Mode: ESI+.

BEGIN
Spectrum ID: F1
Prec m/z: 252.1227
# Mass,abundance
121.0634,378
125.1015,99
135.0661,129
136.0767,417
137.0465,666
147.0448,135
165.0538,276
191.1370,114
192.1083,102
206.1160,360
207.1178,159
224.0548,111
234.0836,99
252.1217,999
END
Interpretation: Composition C13H18NO4+; not identified further. Retention time: 0.7 min.

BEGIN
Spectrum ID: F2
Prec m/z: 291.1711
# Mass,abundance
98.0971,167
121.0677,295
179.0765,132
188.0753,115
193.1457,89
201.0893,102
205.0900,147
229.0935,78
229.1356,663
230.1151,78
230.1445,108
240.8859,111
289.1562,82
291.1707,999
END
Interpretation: Ion formula probably C16H23N2O3+. This scan alone may not settle the call. Retention time: 2.6 min.

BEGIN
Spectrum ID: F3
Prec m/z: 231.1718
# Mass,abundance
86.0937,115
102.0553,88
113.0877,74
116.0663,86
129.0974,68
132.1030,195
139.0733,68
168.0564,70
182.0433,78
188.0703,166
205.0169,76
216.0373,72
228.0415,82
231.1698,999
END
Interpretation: Low-mass fragments fit 102.0553 C4H8NO2+. Retention time: 2.3 min.

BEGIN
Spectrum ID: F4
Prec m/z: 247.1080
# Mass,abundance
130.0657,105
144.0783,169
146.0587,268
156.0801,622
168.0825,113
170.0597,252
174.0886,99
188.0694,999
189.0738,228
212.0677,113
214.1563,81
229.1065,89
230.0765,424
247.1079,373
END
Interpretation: Likely formula C13H14N2O3 ([M+H]+, ion C13H15N2O3+). Retention time: 2.3 min.
Fragment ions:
130.0657 = C9H8N+ (loss of C4H7NO3)
146.0587 = C9H8NO+ (loss of C4H7NO2)
156.0801 = C11H10N+ (loss of C2H5NO3)
170.0597 = C11H8NO+ (loss of C2H7NO2)
188.0694 = C11H10NO2+ (loss of C2H5NO)
247.1079 = precursor

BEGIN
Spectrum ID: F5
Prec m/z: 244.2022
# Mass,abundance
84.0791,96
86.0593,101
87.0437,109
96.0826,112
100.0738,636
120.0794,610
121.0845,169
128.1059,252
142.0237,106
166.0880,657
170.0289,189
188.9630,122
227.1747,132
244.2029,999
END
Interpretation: Neutral losses: NH3 to 227.1747. Low-mass fragments fit 87.0437 C4H7O2+, 86.0593 C4H8NO+. Retention time: 0.9 min.

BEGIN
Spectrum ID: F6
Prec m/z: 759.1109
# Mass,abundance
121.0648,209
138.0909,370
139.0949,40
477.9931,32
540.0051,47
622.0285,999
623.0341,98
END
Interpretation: Low-mass fragments fit 138.0909 C8H12NO+, 121.0648 C8H9O+. Retention time: 0.6 min.

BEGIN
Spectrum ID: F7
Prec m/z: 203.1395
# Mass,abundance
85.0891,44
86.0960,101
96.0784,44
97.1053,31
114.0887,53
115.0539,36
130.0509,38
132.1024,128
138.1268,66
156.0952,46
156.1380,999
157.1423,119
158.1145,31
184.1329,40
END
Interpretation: Composition C9H19N2O3+; not identified further. This scan alone may not settle the call. Retention time: 1.0 min.

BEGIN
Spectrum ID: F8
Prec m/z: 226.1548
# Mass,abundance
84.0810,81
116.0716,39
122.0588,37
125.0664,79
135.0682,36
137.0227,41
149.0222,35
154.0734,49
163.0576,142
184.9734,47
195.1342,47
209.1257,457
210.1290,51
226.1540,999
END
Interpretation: Composition C11H20N3O2+; not identified further. This scan alone may not settle the call. Retention time: 0.7 min.

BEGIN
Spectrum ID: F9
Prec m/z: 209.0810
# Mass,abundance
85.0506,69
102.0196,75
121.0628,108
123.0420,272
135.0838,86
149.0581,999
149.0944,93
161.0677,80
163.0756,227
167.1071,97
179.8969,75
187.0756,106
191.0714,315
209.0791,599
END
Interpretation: Ion formula probably C11H13O4+. Some main peaks are unassigned, so the spectrum may be mixed. Retention time: 2.5 min.

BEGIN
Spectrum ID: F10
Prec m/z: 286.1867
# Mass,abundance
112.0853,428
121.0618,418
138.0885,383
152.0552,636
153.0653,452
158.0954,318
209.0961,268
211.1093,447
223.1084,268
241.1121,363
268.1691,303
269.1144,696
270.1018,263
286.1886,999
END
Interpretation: Low-mass fragments fit 153.0653 C7H9N2O2+. Retention time: 0.8 min.

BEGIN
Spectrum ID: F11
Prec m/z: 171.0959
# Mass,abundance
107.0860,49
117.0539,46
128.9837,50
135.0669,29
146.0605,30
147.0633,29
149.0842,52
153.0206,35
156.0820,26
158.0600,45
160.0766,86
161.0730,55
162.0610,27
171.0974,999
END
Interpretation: Not annotated. Retention time: 2.5 min.

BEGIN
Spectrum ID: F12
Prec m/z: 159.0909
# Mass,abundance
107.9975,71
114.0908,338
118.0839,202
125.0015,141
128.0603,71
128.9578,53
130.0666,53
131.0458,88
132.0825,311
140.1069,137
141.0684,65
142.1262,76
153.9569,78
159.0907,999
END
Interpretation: Ion formula probably C10H11N2+. This scan alone may not settle the call. Retention time: 2.0 min.

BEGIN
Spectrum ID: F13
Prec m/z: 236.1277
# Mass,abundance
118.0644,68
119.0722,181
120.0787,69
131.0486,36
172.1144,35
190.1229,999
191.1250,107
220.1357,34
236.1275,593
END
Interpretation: Likely formula C13H17NO3 ([M+H]+, ion C13H18NO3+). Class: Carboxylic acids and derivatives. This scan alone may not settle the call. Retention time: 2.1 min.
Possible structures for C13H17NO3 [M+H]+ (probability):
CC(=O)C(C)NC(Cc1ccccc1)C(=O)O (in silico) (15%)
something else (85%)
Fragment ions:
118.0644 = C8H8N+ (loss of C5H10O3)
119.0722 = C8H9N+•
190.1229 = C12H16NO+ (loss of CH2O2)
236.1275 = precursor

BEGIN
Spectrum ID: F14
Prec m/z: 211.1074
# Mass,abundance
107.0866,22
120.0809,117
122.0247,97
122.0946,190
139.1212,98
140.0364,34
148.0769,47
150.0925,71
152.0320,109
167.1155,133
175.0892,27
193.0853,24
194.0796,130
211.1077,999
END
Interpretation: Ion formula probably C10H15N2O3+. This scan alone may not settle the call. Retention time: 2.3 min.

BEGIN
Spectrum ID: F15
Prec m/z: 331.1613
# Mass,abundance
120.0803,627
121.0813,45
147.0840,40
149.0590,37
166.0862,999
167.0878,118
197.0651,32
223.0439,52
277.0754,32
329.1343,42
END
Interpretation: The ion at 166.0862 would be the monomer if this is a proton-bound dimer. Low-mass fragments fit 166.0862 C9H12NO2+, 120.0803 C8H10N+. Ranked ion formulas (unconfirmed): C13H23N4O6+ (54% of fragment height). Retention time: 1.0 min.

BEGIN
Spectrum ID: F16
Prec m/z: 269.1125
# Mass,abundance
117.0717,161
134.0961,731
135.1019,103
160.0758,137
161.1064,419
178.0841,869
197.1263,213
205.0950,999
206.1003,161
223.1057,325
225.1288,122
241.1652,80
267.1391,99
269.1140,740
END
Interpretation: Ion formula probably C12H17N2O5+. This scan alone may not settle the call. Retention time: 2.4 min.
Fragment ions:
134.0961 = C9H12N+ (loss of C3H5NO5)
160.0758 = C10H10NO+ (loss of C2H7NO4)
161.1064 = C10H13N2+ (loss of C2H4O5)
269.1140 = precursor

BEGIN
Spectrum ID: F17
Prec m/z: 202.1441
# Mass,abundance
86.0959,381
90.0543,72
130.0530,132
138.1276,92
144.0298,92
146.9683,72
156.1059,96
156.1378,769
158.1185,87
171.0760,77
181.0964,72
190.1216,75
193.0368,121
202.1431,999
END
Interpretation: Likely formula C10H19NO3 ([M+H]+, ion C10H20NO3+). Class: Carboxylic acids and derivatives. Retention time: 0.8 min.
Fragment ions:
86.0959 = C5H12N+ (loss of C5H8O3)
90.0543 = C3H8NO2+ (loss of C7H12O)
138.1276 = C9H16N+ (loss of CH2O2 + H2O)
156.1378 = C9H18NO+ (loss of CH2O2)
202.1431 = precursor

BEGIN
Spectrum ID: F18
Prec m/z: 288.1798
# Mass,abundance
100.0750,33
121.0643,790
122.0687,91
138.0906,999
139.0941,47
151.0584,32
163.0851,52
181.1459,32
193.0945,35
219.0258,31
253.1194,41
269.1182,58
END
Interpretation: Ion formula probably C14H26NO5+. This scan alone may not settle the call. Retention time: 0.7 min.
Fragment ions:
121.0643 = C8H9O+ (loss of C6H17NO4)
138.0906 = C8H12NO+ (loss of C6H14O4)

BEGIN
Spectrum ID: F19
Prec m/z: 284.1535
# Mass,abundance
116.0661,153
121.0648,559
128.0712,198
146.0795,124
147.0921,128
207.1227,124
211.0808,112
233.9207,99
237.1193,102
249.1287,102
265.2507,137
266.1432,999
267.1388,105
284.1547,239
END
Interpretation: Neutral losses: H2O to 266.1432. Low-mass fragments fit 121.0648 C8H9O+. Retention time: 1.4 min.

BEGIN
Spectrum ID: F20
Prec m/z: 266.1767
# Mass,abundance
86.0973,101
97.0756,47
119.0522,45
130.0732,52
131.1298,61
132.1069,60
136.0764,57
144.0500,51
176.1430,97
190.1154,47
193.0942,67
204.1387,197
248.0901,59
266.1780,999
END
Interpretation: Unassigned. Retention time: 2.6 min.

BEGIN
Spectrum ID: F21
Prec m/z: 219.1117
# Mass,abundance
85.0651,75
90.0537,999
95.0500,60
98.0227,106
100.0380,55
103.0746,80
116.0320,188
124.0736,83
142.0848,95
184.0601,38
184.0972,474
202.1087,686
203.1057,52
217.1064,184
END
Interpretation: Ion formula probably C12H15N2O2+. This scan alone may not settle the call. Retention time: 1.5 min.

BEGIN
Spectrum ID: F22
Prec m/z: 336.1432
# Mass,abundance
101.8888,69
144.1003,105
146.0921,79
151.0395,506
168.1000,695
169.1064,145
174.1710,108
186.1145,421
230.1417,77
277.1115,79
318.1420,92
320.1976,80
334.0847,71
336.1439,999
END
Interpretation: Low-mass fragments fit 174.1710 C7H20N5+, 146.0921 C5H12N3O2+. Retention time: 2.6 min.

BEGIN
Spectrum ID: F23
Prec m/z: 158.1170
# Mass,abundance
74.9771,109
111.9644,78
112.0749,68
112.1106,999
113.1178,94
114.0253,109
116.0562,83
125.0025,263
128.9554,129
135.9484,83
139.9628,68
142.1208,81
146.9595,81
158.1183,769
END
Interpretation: Ion formula probably C8H16NO2+. Retention time: 1.2 min.

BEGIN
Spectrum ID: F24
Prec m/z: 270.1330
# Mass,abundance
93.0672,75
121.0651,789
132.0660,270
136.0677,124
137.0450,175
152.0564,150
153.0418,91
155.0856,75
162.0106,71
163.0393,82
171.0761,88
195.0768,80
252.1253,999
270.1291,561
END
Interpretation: Low-mass fragments fit 155.0856 C12H11+, 121.0651 C8H9O+. Retention time: 0.7 min.

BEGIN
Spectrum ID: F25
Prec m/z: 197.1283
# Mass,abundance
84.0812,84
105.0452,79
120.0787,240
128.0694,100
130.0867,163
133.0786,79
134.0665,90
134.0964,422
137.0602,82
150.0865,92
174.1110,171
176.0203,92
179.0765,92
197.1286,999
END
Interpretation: Ion formula probably C10H17N2O2+. Retention time: 2.3 min.

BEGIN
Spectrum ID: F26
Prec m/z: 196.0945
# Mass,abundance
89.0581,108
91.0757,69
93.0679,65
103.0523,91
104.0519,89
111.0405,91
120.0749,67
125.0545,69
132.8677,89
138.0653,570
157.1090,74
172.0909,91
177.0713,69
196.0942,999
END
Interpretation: [M+Na]+ of C8H15NO3; a weak lead is N-acetyl-l-leucine, CC(=O)NC(CC(C)C)C(=O)O or something close to it. Class: Carboxylic acids and derivatives. This ion alone may not settle the call. Retention time: 2.5 min.
Fragment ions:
91.0757 = C4H11O2+ (loss of C4H4NNaO)
111.0405 = C4H8NaO2+ (loss of C4H7NO)
196.0942 = precursor

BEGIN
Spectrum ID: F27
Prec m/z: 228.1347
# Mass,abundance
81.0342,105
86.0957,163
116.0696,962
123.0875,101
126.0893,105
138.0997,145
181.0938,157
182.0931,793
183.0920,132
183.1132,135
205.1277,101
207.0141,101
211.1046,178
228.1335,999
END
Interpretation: Neutral losses: CH3NO to 183.1132, C2H6O to 182.0931. Low-mass fragments fit 86.0957 C5H12N+. Retention time: 2.1 min.

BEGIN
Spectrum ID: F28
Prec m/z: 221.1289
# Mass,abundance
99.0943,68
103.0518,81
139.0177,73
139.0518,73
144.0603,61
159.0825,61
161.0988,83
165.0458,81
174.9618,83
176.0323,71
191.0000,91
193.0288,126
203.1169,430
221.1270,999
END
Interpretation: Ion formula probably C12H17N2O2+. This scan alone may not settle the call. Retention time: 1.1 min.

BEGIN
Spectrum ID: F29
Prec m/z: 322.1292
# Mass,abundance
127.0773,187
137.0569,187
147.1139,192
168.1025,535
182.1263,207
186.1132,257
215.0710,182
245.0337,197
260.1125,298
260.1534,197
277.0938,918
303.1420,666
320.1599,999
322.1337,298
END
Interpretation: Ion formula probably C17H16N5O2+. This scan alone may not settle the call. Retention time: 2.3 min.

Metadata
Sample origin: Homo sapiens
Instrument: maXis
Study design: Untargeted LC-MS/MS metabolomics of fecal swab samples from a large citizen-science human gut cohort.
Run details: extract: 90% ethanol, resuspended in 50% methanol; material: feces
Title: AmericanGut3K dataset
Tags: Fecal
